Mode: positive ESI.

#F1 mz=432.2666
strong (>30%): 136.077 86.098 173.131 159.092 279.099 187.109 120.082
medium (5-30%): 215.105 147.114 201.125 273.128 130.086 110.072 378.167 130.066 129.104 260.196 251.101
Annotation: Small ions: 130.066 C9H8N+, 120.082 C8H10N+, 86.098 C5H12N+. Formula: undetermined. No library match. RT 216 s.

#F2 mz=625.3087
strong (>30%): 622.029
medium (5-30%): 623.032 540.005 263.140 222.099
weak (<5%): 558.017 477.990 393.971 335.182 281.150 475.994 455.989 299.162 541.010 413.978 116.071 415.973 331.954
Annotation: Best ion formula, uncertain: C29H45N4O11+. This scan alone may not settle the call. Much of the strong signal is not assigned to this ion. RT 216 s.

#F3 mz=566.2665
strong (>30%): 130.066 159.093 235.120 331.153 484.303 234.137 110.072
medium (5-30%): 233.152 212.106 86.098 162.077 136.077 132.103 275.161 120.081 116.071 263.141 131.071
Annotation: Small ions: 136.077 C8H10NO+, 130.066 C9H8N+, 120.081 C8H10N+, 116.071 C5H10NO2+, 86.098 C5H12N+. Formula: undetermined. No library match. RT 218 s.

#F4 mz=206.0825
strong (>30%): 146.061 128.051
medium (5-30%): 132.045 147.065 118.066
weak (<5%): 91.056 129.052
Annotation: C11H12NO3+; most likely C11H11NO3 as [M+H]+. No structure assigned. Confidence 0.75. RT 218 s.
Assigned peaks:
- 146.061 C9H8NO+ (C2H4O2 lost)
- 132.045 C8H6NO+ (C3H6O2 lost)
- 128.051 C9H6N+ (C2H6O3 lost)
- 118.066 C8H8N+ (C3H4O3 lost)

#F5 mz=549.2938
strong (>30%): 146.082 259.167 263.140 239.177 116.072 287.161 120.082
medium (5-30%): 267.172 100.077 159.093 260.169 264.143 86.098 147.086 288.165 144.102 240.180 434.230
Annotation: Best ion formula, uncertain: C27H41N4O8+. Confidence 0.63. RT 219 s.
Assigned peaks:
- 434.230 C22H32N3O6+
- 287.161 C13H23N2O5+
- 267.172 C14H23N2O3+
- 263.140 C14H19N2O3+
- 259.167 C12H23N2O4+
- 239.177 C13H23N2O2+
- 159.093 C10H11N2+
- 146.082 C6H12NO3+
- 144.102 C7H14NO2+
- 120.082 C8H10N+
- 116.072 C5H10NO2+
- 100.077 C5H10NO+
- 86.098 C5H12N+

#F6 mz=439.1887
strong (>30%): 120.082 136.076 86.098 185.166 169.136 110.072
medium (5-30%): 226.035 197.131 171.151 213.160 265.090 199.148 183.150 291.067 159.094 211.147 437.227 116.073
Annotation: Best ion formula, uncertain: C24H27N2O6+. This scan alone may not settle the call. Confidence 0.62. RT 220 s.
Assigned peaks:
- 291.067 C18H11O4+
- 226.035 C9H8NO6+
- 211.147 C11H19N2O2+
- 197.131 C10H17N2O2+
- 183.150 C10H19N2O+
- 171.151 C9H19N2O+
- 169.136 C9H17N2O+
- 136.076 C8H10NO+
- 120.082 C8H10N+
- 116.073 C5H10NO2+
- 86.098 C5H12N+

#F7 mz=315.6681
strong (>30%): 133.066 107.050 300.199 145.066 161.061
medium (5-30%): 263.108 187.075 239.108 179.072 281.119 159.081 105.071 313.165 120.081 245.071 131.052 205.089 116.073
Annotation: Small ions: 107.050 C7H7O+, 105.071 C8H9+. Formula: undetermined. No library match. RT 221 s.

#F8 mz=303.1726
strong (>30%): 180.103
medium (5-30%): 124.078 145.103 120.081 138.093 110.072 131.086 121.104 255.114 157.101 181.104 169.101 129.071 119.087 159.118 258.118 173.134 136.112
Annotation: C17H23N2O3+; most likely C17H22N2O3 as [M+H]+. No structure assigned. This scan alone may not settle the call. Confidence 0.77. RT 222 s.
Assigned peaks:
- 255.114 C15H15N2O2+ (C2H8O lost)
- 180.103 C10H14NO2+
- 173.134 C13H17+
- 159.118 C12H15+
- 157.101 C12H13+
- 145.103 C11H13+
- 138.093 C8H12NO+
- 136.112 C9H14N+
- 131.086 C10H11+
- 129.071 C10H9+
- 120.081 C8H10N+
- 119.087 C9H11+

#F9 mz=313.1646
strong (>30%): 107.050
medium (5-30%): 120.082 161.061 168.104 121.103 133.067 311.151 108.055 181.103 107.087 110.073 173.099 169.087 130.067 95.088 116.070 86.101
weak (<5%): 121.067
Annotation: Small ions: 120.082 C8H10N+, 107.087 C8H11+, 107.050 C7H7O+. Formula: undetermined. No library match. RT 223 s.

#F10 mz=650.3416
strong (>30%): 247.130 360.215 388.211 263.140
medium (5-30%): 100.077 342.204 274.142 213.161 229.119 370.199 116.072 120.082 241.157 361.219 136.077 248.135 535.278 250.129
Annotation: C31H48N5O10+; most likely C31H47N5O10 as [M+H]+. No structure assigned. Confidence 0.80. RT 224 s.
Assigned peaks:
- 535.278 C26H39N4O8+
- 388.211 C17H30N3O7+
- 370.199 C17H28N3O6+
- 360.215 C16H30N3O6+
- 342.204 C16H28N3O5+
- 274.142 C11H20N3O5+
- 263.140 C14H19N2O3+
- 247.130 C10H19N2O5+
- 241.157 C12H21N2O3+
- 229.119 C10H17N2O4+
- 213.161 C11H21N2O2+
- 136.077 C8H10NO+
- 120.082 C8H10N+
- 116.072 C5H10NO2+
- 100.077 C5H10NO+

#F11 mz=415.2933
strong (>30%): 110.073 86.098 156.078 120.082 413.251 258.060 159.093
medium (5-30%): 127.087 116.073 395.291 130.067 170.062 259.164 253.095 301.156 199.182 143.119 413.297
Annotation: Small ions: 159.093 C10H11N2+, 130.067 C9H8N+, 120.082 C8H10N+, 86.098 C5H12N+. Formula: undetermined. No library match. RT 224 s.

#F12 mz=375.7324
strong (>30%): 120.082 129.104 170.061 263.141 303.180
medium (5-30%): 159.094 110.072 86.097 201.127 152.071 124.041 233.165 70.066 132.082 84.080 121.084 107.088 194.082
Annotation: Small ions: 132.082 C9H10N+, 129.104 C6H13N2O+, 124.041 C6H6NO2+, 120.082 C8H10N+, 86.097 C5H12N+, 84.080 C5H10N+, 70.066 C4H8N+. Formula: undetermined. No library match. RT 225 s.

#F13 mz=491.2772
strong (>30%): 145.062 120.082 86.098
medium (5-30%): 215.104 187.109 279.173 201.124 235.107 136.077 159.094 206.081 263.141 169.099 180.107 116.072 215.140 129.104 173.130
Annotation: Small ions: 129.104 C6H13N2O+, 120.082 C8H10N+, 116.072 C5H10NO2+, 86.098 C5H12N+. Formula: undetermined. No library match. RT 226 s.

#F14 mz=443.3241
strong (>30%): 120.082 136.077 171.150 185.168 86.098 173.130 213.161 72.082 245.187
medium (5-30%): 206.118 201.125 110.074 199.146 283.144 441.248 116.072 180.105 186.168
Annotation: Best ion formula, uncertain: C22H43N4O5+. Confidence 0.69. RT 226 s.
Assigned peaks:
- 283.144 C14H21NO5+•
- 245.187 C12H25N2O3+
- 213.161 C11H21N2O2+
- 206.118 C12H16NO2+
- 201.125 C9H17N2O3+
- 199.146 C10H19N2O2+
- 173.130 C8H17N2O2+
- 171.150 C9H19N2O+
- 136.077 C8H10NO+
- 120.082 C8H10N+
- 116.072 C5H10NO2+
- 86.098 C5H12N+
- 72.082 C4H10N+

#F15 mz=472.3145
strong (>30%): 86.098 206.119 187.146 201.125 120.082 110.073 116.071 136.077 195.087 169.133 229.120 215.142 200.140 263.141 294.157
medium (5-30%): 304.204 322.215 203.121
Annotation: C22H42N5O6+; most likely C22H41N5O6 as [M+H]+. No structure assigned. This scan alone may not settle the call. Confidence 0.72. RT 226 s.
Assigned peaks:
- 322.215 C17H28N3O3+
- 304.204 C19H28O3+•
- 229.120 C10H17N2O4+
- 215.142 C13H17N3+•
- 206.119 C12H16NO2+
- 203.121 C12H15N2O+
- 201.125 C9H17N2O3+
- 200.140 C9H18N3O2+
- 195.087 C7H15O6+
- 187.146 C9H19N2O2+
- 136.077 C8H10NO+
- 120.082 C8H10N+
- 116.071 C5H10NO2+
- 110.073 C5H8N3+
- 86.098 C5H12N+

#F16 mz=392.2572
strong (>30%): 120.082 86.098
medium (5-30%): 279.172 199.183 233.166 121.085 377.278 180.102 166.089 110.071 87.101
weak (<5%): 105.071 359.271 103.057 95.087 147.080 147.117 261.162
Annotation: [M+H]+ of C21H33N3O4; a weak lead is Leu-Ile-Phe, CCC(C)C(NC(=O)C(N)CC(C)C)C(=O)NC(Cc1ccccc1)C(=O)O or something close to it. Confidence 0.52. RT 227 s.
Structure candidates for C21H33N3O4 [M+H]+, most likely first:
- 23% Leu-Leu-Phe, CC(C)CC(N)C(=O)NC(CC(C)C)C(=O)NC(Cc1ccccc1)C(=O)O
- 4% Ile-Leu-Phe, CCC(C)C(N)C(=O)NC(CC(C)C)C(=O)NC(Cc1ccccc1)C(=O)O
- 3% Leu-Ile-Phe, CCC(C)C(NC(=O)C(N)CC(C)C)C(=O)NC(Cc1ccccc1)C(=O)O
- 70% other
Assigned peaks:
- 279.172 C15H23N2O3+
- 233.166 C14H21N2O+
- 199.183 C11H23N2O+
- 166.089 C9H12NO2+
- 120.082 C8H10N+
- 110.071 C5H8N3+
- 105.071 C8H9+
- 95.087 C7H11+
- 86.098 C5H12N+

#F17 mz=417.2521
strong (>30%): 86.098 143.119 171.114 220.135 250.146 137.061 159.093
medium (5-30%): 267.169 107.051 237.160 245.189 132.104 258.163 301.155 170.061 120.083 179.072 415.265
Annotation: C22H33N4O4+; most likely C22H32N4O4 as [M+H]+. No structure assigned. This scan alone may not settle the call. Confidence 0.92. RT 228 s.
Structure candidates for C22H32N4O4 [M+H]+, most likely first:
- 7% CC(C)CC(NC(=O)C(Cc1c[nH]c2ccccc12)NC(=O)C(N)C(C)C)C(=O)O
- 4% CCC(C)C(NC(=O)C(Cc1c[nH]c2ccccc12)NC(=O)C(N)C(C)C)C(=O)O
- 89% other
Assigned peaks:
- 301.155 C17H21N2O3+
- 258.163 C15H20N3O+
- 250.146 C14H20NO3+
- 245.189 C12H25N2O3+
- 237.160 C13H21N2O2+
- 220.135 C13H18NO2+
- 179.072 C10H11O3+
- 171.114 C8H15N2O2+
- 170.061 C11H8NO+
- 159.093 C10H11N2+
- 143.119 C7H15N2O+
- 137.061 C8H9O2+
- 132.104 C6H14NO2+
- 86.098 C5H12N+

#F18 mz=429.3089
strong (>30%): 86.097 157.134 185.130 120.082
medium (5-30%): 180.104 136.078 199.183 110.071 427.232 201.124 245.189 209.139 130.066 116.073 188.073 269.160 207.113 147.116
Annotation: C21H41N4O5+; most likely C21H40N4O5 as [M+H]+. No structure assigned. Confidence 0.75. RT 228 s.
Assigned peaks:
- 245.189 C12H25N2O3+
- 207.113 C11H15N2O2+
- 201.124 C9H17N2O3+
- 199.183 C11H23N2O+
- 188.073 C11H10NO2+
- 185.130 C9H17N2O2+
- 180.104 C10H14NO2+
- 157.134 C8H17N2O+
- 136.078 C8H10NO+
- 130.066 C9H8N+
- 120.082 C8H10N+
- 110.071 C5H8N3+
- 86.097 C5H12N+

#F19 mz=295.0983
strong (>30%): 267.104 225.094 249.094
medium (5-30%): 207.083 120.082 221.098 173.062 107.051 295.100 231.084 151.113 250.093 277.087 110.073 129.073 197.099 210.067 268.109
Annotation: Neutral losses: CO to 267.104, CH2O2 to 249.094, CH2O2 + H2O to 231.084, C2H2O3 to 221.098. Small ions: 120.082 C8H10N+. Formula: undetermined. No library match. RT 231 s.

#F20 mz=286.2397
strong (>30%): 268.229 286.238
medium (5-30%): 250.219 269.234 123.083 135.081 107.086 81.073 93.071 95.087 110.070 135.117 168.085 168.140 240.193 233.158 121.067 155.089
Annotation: C16H32NO3+; most likely C16H31NO3 as [M+H]+. No structure assigned. Confidence 0.77. RT 231 s.
Assigned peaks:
- 286.238 C16H32NO3+ precursor
- 268.229 C16H30NO2+ (H2O lost)
- 250.219 C16H28NO+ (2 H2O lost)
- 168.140 C10H18NO+
- 135.117 C10H15+
- 135.081 C9H11O+
- 107.086 C8H11+
- 95.087 C7H11+
- 93.071 C7H9+

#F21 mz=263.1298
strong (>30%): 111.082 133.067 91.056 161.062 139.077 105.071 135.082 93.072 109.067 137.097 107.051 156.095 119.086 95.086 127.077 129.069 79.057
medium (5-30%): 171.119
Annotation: C15H19O4+; most likely C15H18O4 as [M+H]+. No structure assigned. Confidence 0.82. RT 232 s.
Assigned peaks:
- 171.119 C13H15+ (C2H4O4 lost)
- 161.062 C10H9O2+
- 156.095 C12H12+•
- 139.077 C8H11O2+
- 137.097 C9H13O+
- 135.082 C9H11O+
- 133.067 C9H9O+
- 127.077 C7H11O2+
- 119.086 C9H11+
- 111.082 C7H11O+
- 109.067 C7H9O+
- 107.051 C7H7O+
- 105.071 C8H9+
- 95.086 C7H11+
- 93.072 C7H9+
- 91.056 C7H7+

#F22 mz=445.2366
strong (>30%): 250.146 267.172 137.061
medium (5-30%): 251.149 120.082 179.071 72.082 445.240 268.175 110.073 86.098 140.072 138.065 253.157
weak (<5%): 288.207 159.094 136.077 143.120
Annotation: [M+H]+ of C24H32N2O6; best candidate, uncertain: JBIR-94, COc1cc(CCC(=O)NCCCCNC(=O)CCc2ccc(O)c(OC)c2)ccc1O. Likely class: Phenols. Confidence 0.63. RT 232 s.
Structure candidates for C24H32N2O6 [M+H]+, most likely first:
- 63% JBIR-94, COc1cc(CCC(=O)NCCCCNC(=O)CCc2ccc(O)c(OC)c2)ccc1O
- 37% other
Assigned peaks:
- 445.240 C24H33N2O6+ precursor
- 267.172 C14H23N2O3+
- 250.146 C14H20NO3+
- 179.071 C10H11O3+
- 159.094 C10H11N2+
- 140.072 C7H10NO2+
- 137.061 C8H9O2+
- 136.077 C8H10NO+
- 120.082 C8H10N+
- 86.098 C5H12N+
- 72.082 C4H10N+

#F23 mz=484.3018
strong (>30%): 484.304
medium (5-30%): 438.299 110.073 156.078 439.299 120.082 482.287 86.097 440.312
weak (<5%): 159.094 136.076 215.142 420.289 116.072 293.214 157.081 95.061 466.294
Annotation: Neutral losses: CO2 to 440.312, CH2O2 to 438.299, CH2O2 + H2O to 420.289. Small ions: 120.082 C8H10N+, 116.072 C5H10NO2+, 95.061 C5H7N2+, 86.097 C5H12N+. Tentative formulas, best first: C24H42N3O7+ (88% of fragment height). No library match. RT 233 s.

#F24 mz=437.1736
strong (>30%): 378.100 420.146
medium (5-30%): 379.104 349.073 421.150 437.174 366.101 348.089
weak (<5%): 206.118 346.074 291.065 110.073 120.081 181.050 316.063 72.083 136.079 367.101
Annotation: Neutral losses: NH3 to 420.146, C3H9N to 378.100. Formula: undetermined. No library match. RT 234 s.

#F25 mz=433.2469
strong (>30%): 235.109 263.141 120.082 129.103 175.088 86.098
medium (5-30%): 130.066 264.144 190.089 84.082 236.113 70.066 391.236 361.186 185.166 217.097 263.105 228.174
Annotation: Neutral losses: C2H2O to 391.236. Small ions: 130.066 C9H8N+, 120.082 C8H10N+, 86.098 C5H12N+, 84.082 C5H10N+, 70.066 C4H8N+. Tentative formulas, best first: C22H33N4O5+ (97% of fragment height). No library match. RT 235 s.

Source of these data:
Species: Mus musculus
Instrument: maXis
Preparation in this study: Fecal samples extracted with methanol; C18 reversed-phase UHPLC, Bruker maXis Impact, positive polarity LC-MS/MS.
Run details: method: C18 RP-UHPLC, positive mode, maXis Impact; material: feces; extract: methanol
Study: SEED Mouse Fecal
